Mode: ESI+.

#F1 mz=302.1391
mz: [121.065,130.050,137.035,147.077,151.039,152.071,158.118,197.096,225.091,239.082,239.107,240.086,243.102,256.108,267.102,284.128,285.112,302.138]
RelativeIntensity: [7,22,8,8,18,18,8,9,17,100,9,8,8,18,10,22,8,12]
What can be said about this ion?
Best ion formula, uncertain: C17H20NO4+. Eluted at 3.4 min.
Peaks:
121.065 C8H9O+
130.050 C5H8NO3+
151.039 C8H7O3+
152.071 C8H10NO2+
197.096 C14H13O+
225.091 C15H13O2+ loss of C2H7NO2
239.107 C16H15O2+ loss of CH5NO2
243.102 C15H15O3+ loss of C2H5NO
256.108 C16H16O3+•
267.102 C17H15O3+ loss of H2O + NH3
284.128 C17H18NO3+ loss of H2O
285.112 C17H17O4+ loss of NH3
302.138 C17H20NO4+ precursor
Ranked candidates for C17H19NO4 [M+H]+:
COc1ccc(CNC(Cc2ccc(O)cc2)C(=O)O)cc1 0.06
none of these 0.94

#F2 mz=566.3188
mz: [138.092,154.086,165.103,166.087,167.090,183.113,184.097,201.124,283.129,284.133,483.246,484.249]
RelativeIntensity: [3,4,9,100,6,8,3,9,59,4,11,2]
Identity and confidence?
Fragments with one fitting formula: 165.103 C9H13N2O+. Candidate ion formulas, none certain: C27H44N5O8+, score 0.10; C25H49N3O9P+, score 0.08. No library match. Eluted at 3.5 min.

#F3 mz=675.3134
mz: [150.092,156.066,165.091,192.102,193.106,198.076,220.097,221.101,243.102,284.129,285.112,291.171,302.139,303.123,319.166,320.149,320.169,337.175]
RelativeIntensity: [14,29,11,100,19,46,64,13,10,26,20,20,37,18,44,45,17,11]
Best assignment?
Best ion formula, uncertain: C34H47N2O12+. This ion alone may not settle the call. Eluted at 3.4 min.
Peaks:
150.092 C9H12NO+
156.066 C7H10NO3+
165.091 C10H13O2+
192.102 C11H14NO2+
198.076 C9H12NO4+
220.097 C12H14NO3+
243.102 C15H15O3+
284.129 C17H18NO3+
285.112 C17H17O4+
291.171 C16H23N2O3+
302.139 C17H20NO4+
303.123 C17H19O5+
319.166 C17H23N2O4+
320.149 C17H22NO5+
337.175 C17H25N2O5+

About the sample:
Species: Streptomyces sp.
Acquired on: Q Exactive
Study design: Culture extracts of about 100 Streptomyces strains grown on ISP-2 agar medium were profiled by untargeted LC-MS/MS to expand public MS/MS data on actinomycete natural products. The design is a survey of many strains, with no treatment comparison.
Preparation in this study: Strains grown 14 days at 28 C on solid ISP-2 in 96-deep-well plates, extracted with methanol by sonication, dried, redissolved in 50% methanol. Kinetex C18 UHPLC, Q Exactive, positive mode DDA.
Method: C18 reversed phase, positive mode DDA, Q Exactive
Medium: ISP-2 agar
Extract: methanol
Time: 14 days
Material: culture extract
Title: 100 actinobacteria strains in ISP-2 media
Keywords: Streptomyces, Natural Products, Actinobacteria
